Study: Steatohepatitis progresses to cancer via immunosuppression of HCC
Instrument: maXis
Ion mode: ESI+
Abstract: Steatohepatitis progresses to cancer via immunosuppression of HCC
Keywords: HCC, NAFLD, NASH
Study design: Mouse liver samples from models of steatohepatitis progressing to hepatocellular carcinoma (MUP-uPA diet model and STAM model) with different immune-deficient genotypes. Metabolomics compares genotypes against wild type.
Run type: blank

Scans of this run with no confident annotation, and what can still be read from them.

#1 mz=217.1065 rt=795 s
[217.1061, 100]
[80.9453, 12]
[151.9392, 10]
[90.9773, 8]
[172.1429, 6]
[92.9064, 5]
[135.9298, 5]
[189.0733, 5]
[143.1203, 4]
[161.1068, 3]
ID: Likely inorganic or metal-containing ion. This scan alone may not settle the call. Estimated probability 0.74.

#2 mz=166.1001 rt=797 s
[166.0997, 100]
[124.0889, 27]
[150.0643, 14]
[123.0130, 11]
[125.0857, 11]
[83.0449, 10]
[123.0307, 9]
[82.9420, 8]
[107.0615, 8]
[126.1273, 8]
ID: Mass differences fit C2H2O to 124.0889. No formula scored well. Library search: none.

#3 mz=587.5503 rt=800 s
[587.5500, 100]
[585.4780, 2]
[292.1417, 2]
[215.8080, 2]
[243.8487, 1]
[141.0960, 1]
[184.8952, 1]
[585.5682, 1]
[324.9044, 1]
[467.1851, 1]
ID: Composition C36H72N2NaO2+; not identified further. This ion alone may not settle the call.

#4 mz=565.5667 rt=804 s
[565.5704, 100] <precursor>
[282.2813, 84] <C18H36NO+>
[310.3127, 54] <C20H40NO+>
[299.3095, 25]
[309.3328, 15]
[283.2884, 13]
[327.3490, 13]
[281.3047, 12]
[234.1870, 7] <C15H24NO+>
[311.3228, 7]
ID: Tentatively N-[2-(hexadecanoylamino)ethyl]octadecanamide, CCCCCCCCCCCCCCCCCC(=O)NCCNC(=O)CCCCCCCCCCCCCCC or a related isomer (C36H72N2O2, [M+H]+). This scan alone may not settle the call. Estimated probability 0.69.
Possible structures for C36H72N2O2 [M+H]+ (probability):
  N-[2-(hexadecanoylamino)ethyl]octadecanamide, CCCCCCCCCCCCCCCCCC(=O)NCCNC(=O)CCCCCCCCCCCCCCC 0.69
  none of these 0.31

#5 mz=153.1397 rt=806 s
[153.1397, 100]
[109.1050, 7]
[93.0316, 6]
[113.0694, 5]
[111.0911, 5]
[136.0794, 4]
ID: Tentative composition C9H17N2+. This scan alone may not settle the call.

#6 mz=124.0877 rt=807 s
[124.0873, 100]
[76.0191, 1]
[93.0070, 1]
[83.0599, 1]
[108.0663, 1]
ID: Composition C6H10N3+; not identified further. This scan alone may not settle the call.

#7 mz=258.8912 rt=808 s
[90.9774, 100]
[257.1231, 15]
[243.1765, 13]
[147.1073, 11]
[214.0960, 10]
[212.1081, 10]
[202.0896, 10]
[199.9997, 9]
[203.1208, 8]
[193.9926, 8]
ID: Likely inorganic or metal-containing ion. This scan alone may not settle the call. Estimated probability 0.58.

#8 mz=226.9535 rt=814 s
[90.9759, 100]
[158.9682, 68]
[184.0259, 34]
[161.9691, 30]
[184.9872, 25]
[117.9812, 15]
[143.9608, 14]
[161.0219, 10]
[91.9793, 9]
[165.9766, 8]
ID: Likely inorganic or metal-containing ion. Estimated probability 0.80.

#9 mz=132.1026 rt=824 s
[86.0959, 100] <C5H12N+>
[132.1030, 85] <precursor>
[120.0266, 11]
[111.0191, 5]
[109.0228, 5]
[88.0045, 5]
[115.9647, 4]
[90.9766, 3]
ID: Tentatively Leucine, CC(C)CC(N)C(=O)O or a related isomer (C6H13NO2, [M+H]+). This scan alone may not settle the call. Estimated probability 0.55.
Possible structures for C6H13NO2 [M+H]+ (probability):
  Leucine, CC(C)CC(N)C(=O)O 0.55
  Isoleucine, CCC(C)C(N)C(=O)O 0.10
  none of these 0.35

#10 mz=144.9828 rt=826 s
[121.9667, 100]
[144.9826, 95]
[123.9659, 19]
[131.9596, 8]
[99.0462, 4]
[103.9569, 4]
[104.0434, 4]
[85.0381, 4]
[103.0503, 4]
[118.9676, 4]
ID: Likely inorganic or metal-containing ion. Estimated probability 0.80.

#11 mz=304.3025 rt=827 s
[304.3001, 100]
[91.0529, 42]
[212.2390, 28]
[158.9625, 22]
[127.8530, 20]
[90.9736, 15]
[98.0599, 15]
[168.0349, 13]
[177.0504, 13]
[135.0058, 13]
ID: Tentative composition C21H38N+. This scan alone may not settle the call.

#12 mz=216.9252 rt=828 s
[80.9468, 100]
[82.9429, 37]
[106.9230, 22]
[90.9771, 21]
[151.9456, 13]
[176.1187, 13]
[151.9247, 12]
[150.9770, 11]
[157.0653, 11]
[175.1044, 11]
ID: Likely inorganic or metal-containing ion. Estimated probability 0.80.

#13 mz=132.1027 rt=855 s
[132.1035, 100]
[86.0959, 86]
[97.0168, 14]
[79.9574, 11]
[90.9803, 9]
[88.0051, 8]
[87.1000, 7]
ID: Low-mass fragments fit 86.0959 C5H12N+. Possible markers: 86.0959 (leucine or isoleucine immonium). Tentative formulas, best first: C6H14NO2+ 0.21. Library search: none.

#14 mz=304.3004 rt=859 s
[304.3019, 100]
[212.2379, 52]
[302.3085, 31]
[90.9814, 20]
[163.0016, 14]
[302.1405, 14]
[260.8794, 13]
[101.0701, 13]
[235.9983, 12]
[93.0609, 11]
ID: Tentative composition C21H38N+.

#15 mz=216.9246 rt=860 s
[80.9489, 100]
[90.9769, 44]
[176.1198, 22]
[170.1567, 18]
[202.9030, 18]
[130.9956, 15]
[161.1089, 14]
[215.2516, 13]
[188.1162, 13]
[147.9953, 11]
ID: Reads as salt cluster ion (C2H2O4ClNa4+). Estimated probability 0.97.

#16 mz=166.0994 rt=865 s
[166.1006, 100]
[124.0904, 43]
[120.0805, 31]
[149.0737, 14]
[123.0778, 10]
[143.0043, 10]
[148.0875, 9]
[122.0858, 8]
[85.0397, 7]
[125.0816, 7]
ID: Mass differences fit NH3 to 149.0737, H2O to 148.0875. Low-mass fragments fit 85.0397 C3H5N2O+. No formula scored well. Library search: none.

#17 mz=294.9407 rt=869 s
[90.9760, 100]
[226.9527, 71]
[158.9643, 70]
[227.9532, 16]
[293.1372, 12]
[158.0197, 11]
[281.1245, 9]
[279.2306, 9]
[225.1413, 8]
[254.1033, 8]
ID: Likely inorganic or metal-containing ion. Estimated probability 0.80.

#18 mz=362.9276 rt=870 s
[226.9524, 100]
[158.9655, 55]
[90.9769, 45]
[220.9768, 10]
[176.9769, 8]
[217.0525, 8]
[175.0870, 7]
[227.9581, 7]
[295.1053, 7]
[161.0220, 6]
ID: Likely inorganic or metal-containing ion. This scan alone may not settle the call. Estimated probability 0.78.

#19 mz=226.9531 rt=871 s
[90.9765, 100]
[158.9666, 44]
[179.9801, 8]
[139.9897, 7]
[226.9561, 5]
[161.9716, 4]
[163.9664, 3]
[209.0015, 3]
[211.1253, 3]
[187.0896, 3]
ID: Likely inorganic or metal-containing ion. Estimated probability 0.80.

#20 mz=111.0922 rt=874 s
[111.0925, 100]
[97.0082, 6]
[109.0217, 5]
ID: Tentative composition C6H11N2+. This scan alone may not settle the call.

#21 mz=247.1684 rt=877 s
[124.0876, 100] <C6H10N3+>
[247.1672, 26] <precursor>
[125.0901, 10]
[148.0896, 5]
[206.1434, 4]
[165.1136, 3]
[189.1134, 3]
[107.0591, 2]
[204.1243, 2]
[147.1091, 2]
ID: Tentative composition C12H19N6+. This scan alone may not settle the call. Estimated probability 0.76.

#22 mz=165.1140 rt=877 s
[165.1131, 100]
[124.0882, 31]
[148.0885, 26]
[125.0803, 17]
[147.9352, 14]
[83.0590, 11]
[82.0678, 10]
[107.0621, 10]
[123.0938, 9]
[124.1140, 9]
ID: Composition C8H13N4+; not identified further. This scan alone may not settle the call.

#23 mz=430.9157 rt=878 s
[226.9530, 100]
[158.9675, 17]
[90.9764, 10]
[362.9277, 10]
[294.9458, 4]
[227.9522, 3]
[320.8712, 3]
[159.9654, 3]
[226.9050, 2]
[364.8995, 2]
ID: Likely inorganic or metal-containing ion. Estimated probability 0.80.

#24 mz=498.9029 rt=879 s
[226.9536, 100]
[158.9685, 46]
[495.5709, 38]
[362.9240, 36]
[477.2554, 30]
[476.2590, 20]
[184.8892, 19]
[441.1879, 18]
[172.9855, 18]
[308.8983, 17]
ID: Likely inorganic or metal-containing ion. This scan alone may not settle the call. Estimated probability 0.75.

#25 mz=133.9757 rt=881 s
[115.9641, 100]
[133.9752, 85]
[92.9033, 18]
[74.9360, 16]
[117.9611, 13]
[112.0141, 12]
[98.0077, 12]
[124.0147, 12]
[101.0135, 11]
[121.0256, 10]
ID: Reads as nickel adduct ion (NiC2H6NO2+). This scan alone may not settle the call. Estimated probability 0.77.

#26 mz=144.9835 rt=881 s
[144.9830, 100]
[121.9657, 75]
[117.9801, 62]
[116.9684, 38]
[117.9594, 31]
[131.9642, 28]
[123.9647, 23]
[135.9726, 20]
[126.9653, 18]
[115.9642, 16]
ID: Likely inorganic or metal-containing ion. Estimated probability 0.80.

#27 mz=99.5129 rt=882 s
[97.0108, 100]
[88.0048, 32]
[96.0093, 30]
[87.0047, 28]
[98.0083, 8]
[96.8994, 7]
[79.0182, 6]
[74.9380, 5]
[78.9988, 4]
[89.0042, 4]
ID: No formula scored well. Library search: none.

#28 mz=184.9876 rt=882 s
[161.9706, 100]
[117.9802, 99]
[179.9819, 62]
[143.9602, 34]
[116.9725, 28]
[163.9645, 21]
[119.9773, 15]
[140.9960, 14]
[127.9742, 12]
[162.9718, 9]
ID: Likely inorganic or metal-containing ion. Estimated probability 0.80.

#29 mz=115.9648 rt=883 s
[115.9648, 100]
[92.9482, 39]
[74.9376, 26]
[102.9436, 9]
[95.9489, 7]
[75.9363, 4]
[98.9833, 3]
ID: Likely inorganic or metal-containing ion. Estimated probability 0.80.

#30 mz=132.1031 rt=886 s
[132.1028, 100] <precursor>
[86.0961, 98] <C5H12N+>
[113.9632, 7]
[121.0364, 5]
[121.9722, 5]
[90.9038, 5]
[112.0283, 4]
[119.0017, 4]
[116.0631, 4]
[127.0054, 4]
ID: Tentatively Leucine, CC(C)CC(N)C(=O)O or a related isomer (C6H13NO2, [M+H]+). This scan alone may not settle the call. Estimated probability 0.57.
Possible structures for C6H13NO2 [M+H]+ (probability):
  Leucine, CC(C)CC(N)C(=O)O 0.57
  Isoleucine, CCC(C)C(N)C(=O)O 0.05
  none of these 0.38

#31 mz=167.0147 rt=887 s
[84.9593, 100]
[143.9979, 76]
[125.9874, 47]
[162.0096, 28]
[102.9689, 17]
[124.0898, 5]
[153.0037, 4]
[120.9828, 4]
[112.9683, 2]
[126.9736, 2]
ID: Reads as manganese adduct ion (MnC6H10NO+). Estimated probability 0.63.

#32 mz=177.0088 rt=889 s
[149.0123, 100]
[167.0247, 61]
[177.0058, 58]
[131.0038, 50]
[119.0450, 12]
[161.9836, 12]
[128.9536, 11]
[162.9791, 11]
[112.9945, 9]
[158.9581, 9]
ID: Likely metal adduct ion. This scan alone may not settle the call. Estimated probability 0.95.

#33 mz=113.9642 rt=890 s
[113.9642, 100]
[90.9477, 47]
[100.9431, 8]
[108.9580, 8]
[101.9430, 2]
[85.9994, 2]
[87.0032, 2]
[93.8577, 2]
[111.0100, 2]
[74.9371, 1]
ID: Reads as iron adduct ion (FeC2H4NO+). Estimated probability 0.96.

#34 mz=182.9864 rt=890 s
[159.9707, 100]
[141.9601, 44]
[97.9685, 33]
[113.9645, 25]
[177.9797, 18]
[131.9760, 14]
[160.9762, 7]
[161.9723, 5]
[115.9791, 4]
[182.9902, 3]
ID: Likely inorganic or metal-containing ion. Estimated probability 0.80.
